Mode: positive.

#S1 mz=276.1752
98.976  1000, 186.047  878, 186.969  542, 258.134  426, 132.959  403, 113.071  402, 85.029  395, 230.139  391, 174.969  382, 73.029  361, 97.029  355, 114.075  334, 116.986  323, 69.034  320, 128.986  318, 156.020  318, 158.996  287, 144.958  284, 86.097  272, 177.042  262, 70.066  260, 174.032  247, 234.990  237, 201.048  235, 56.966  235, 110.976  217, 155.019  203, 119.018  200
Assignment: Reads as inorganic or metal-containing ion. A better scan would help confirm this. Estimated probability 0.78. It comes off at 0.3 min.

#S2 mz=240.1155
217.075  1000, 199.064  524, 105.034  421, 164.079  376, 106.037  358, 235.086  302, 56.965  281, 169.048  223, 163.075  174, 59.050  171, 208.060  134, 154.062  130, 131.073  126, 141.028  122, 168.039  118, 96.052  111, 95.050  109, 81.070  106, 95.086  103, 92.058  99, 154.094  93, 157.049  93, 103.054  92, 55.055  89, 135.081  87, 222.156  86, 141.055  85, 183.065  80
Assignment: Small ions: 103.054 C8H7+, 95.086 C7H11+, 95.050 C6H7O+, 81.070 C6H9+, 59.050 C3H7O+, 55.055 C4H7+. No confident formula. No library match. It comes off at 3.0 min.

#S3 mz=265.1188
98.976  1000, 99.045  698 (C5H7O2+), 247.133  696, 184.047  590 (C7H8N2O4+•), 93.070  580 (C7H9+), 81.070  451 (C6H9+), 193.051  449 (C13H7NO+•), 56.966  385, 116.986  381, 85.065  359 (C5H9O+), 119.086  346 (C9H11+), 205.122  332, 109.065  310 (C7H9O+), 121.101  304 (C9H13+), 95.049  304 (C6H7O+), 105.070  296 (C8H9+), 69.034  290 (C4H5O+), 123.080  290 (C8H11O+), 135.080  284 (C9H11O+), 107.086  275 (C8H11+), 95.086  272 (C7H11+), 187.112  268, 158.996  262, 207.102  253 (C12H15O3+ (loss of CH2N2O)), 91.055  245 (C7H7+), 237.090  242, 71.050  241 (C4H7O+), 55.055  238 (C4H7+)
Assignment: Composition C13H17N2O4+; not identified further. Likely class: Carboxylic acids and derivatives. A better scan would help confirm this. Estimated probability 0.98. It comes off at 3.2 min.

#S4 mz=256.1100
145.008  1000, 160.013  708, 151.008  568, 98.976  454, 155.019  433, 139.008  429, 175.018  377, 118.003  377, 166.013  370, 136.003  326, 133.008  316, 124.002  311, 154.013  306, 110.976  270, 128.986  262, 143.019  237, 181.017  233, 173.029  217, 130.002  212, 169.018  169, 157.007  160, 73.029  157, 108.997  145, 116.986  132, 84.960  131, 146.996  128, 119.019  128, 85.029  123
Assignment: Reads as inorganic or metal-containing ion. A better scan would help confirm this. Estimated probability 0.78. It comes off at 0.2 min.

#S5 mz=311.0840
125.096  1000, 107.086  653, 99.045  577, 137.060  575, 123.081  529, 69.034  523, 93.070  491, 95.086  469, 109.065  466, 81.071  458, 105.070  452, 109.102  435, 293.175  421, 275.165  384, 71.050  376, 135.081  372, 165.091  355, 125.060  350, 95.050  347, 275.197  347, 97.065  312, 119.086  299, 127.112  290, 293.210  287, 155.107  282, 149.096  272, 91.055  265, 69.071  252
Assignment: Small ions: 119.086 C9H11+, 109.102 C8H13+, 107.086 C8H11+, 105.070 C8H9+, 99.045 C5H7O2+, 95.086 C7H11+, 93.070 C7H9+, 91.055 C7H7+, 81.071 C6H9+, 71.050 C4H7O+, 69.071 C5H9+, 69.034 C4H5O+. Often a marker: 91.055 (benzyl or tropylium); isomers are possible. Tentative formulas, best first: C19H16ClO2+ (86% of fragment height); C18H16O3P+ (86% of fragment height). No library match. It comes off at 3.4 min.

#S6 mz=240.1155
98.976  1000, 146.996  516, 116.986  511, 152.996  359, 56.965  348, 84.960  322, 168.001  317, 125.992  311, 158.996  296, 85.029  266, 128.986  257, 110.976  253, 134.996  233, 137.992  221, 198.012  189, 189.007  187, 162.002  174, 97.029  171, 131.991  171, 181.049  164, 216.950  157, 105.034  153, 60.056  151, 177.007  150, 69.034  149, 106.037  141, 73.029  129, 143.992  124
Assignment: Reads as metal adduct ion. Estimated probability 0.70. It comes off at 0.3 min.

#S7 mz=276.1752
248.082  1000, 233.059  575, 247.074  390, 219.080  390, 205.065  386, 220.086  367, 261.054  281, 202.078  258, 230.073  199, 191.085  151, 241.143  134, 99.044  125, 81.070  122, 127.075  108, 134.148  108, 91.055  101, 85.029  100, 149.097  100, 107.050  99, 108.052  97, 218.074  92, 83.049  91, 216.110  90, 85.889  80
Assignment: Small ions: 91.055 C7H7+, 85.029 C4H5O2+, 81.070 C6H9+. No confident formula. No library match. It comes off at 3.4 min.

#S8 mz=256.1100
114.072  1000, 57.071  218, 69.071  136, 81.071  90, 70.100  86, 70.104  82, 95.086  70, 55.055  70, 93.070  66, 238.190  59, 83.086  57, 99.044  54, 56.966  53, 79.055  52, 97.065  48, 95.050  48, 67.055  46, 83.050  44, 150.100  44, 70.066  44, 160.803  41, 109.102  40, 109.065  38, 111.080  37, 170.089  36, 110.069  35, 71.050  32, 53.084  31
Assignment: Tentative composition C13H19ClNO2+. This spectrum alone may not be enough to confirm it. Much of the strong signal is not assigned to this ion. It comes off at 3.5 min.

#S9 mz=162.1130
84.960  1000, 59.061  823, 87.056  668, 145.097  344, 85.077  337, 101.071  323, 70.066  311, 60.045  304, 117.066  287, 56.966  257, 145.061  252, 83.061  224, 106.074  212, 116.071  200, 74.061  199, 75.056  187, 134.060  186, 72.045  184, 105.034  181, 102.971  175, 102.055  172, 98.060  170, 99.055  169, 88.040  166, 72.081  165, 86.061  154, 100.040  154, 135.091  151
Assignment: Composition C7H16NO3+; not identified further. Much of the strong signal is not assigned to this ion. It comes off at 1.2 min.

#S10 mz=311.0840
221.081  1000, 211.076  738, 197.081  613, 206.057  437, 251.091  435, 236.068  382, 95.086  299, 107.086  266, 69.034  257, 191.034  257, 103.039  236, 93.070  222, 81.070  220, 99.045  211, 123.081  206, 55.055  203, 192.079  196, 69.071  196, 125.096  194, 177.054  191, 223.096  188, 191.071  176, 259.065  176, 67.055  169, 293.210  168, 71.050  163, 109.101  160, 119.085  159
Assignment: Likely calcium adduct ion: CaC16H17NO3+. A better scan would help confirm this. Estimated probability 0.72. It comes off at 2.2 min.

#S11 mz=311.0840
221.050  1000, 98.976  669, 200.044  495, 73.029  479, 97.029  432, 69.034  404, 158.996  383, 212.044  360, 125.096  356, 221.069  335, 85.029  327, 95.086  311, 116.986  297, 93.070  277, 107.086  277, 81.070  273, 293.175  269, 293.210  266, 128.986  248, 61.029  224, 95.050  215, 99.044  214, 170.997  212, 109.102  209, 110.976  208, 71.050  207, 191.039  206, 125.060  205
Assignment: Likely calcium adduct ion: CaC10H23O6S+. Estimated probability 0.56. It comes off at 0.2 min.

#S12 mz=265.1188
247.133  1000, 93.070  799 (C7H9+), 119.086  792 (C9H11+), 99.045  780 (C5H7O2+), 81.070  719 (C6H9+), 95.050  647 (C6H7O+), 135.080  607 (C9H11O+), 205.123  599, 121.101  592 (C9H13+), 85.065  563 (C5H9O+), 109.065  542 (C7H9O+), 95.086  539 (C7H11+), 123.080  513 (C8H11O+), 107.086  503 (C8H11+), 105.070  463 (C8H9+), 121.065  460 (C8H9O+), 91.055  460 (C7H7+), 147.080  433 (C10H11O+), 187.111  415, 161.096  388 (C11H13O+), 131.086  381 (C10H11+), 165.091  378 (C10H13O2+), 97.065  360 (C6H9O+), 137.096  359 (C9H13O+), 159.117  352 (C12H15+), 55.055  351 (C4H7+), 71.050  346 (C4H7O+), 79.055  346 (C6H7+)
Assignment: Composition C13H17N2O4+; not identified further. Likely class: Carboxylic acids and derivatives. A better scan would help confirm this. Estimated probability 0.98. It comes off at 1.5 min.

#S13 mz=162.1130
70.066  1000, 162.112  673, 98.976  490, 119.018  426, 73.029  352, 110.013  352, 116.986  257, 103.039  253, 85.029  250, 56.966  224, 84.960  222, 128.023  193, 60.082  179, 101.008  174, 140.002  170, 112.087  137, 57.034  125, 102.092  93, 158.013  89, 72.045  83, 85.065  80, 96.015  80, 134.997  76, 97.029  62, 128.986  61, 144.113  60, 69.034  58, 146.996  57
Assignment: Composition C7H16NO3+; not identified further. It comes off at 0.3 min.

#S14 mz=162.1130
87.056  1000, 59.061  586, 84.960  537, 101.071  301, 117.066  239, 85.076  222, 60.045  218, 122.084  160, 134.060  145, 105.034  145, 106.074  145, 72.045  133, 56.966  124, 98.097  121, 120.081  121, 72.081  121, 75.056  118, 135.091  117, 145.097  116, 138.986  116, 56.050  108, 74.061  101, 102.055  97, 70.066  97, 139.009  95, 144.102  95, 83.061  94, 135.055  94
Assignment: Composition C7H16NO3+; not identified further. Much of the strong signal is not assigned to this ion. It comes off at 2.3 min.

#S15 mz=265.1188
98.976  1000, 93.070  992 (C7H9+), 99.045  894 (C5H7O2+), 247.133  774, 81.070  683 (C6H9+), 205.122  673, 123.081  640 (C8H11O+), 135.080  611 (C9H11O+), 95.086  598 (C7H11+), 109.065  592 (C7H9O+), 95.050  551 (C6H7O+), 119.085  551 (C9H11+), 67.055  524 (C5H7+), 107.086  498 (C8H11+), 91.055  472 (C7H7+), 161.096  467 (C11H13O+), 121.065  461 (C8H9O+), 55.055  453 (C4H7+), 85.065  448 (C5H9O+), 121.101  435 (C9H13+), 79.055  432 (C6H7+), 105.070  430 (C8H9+), 158.997  423, 116.987  422, 170.996  399, 187.112  384, 165.091  370 (C10H13O2+), 97.065  369 (C6H9O+)
Assignment: Composition C13H17N2O4+; not identified further. A better scan would help confirm this. Estimated probability 0.91. It comes off at 0.6 min.

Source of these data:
Source given for the study: chemicals
Mass spectrometer: Q Exactive Plus
Sample metadata: dose: 0.00001 uM; material: cyclobenzaprine; setting: Metal surface; time: 45 min
Project: Swabbing Project Massive Documents data
